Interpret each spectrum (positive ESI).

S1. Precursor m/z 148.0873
strong (>30%): 67.0295 [C3H3N2+] 148.0873 [precursor]
medium (5-30%): 107.0606 [C6H7N2+] 123.9647 124.9681 108.0683 [C6H8N2+•] 122.0716 [C6H8N3+] 66.0342 [C4H4N+] 109.0763 [C6H9N2+] 108.0559 [C5H6N3+]
weak (<5%): 140.0822 64.9277 105.9540 106.0402 91.8899 106.9573 120.9652 125.0713 81.0449
Tentative composition C8H10N3+. (p = 0.88). RT = 8.2 min.
Structure candidates for C8H9N3 [M+H]+, most likely first: 5,7-dimethylimidazo[1,2-a]pyrimidine, Cc1cc(C)n2ccnc2n1 11%; not listed 89%

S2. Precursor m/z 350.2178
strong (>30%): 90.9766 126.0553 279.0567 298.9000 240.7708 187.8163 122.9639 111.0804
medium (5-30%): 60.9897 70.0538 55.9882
Tentative composition C16H32NO7+. Another ion of the same compound would help confirm this. Some main peaks are unassigned, so the spectrum may be mixed. RT = 3.8 min

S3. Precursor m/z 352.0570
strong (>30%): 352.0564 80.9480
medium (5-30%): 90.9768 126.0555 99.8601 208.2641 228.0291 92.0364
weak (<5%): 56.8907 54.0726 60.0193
Reads as inorganic or metal-containing ion. (p = 0.80). RT = 3.8 min
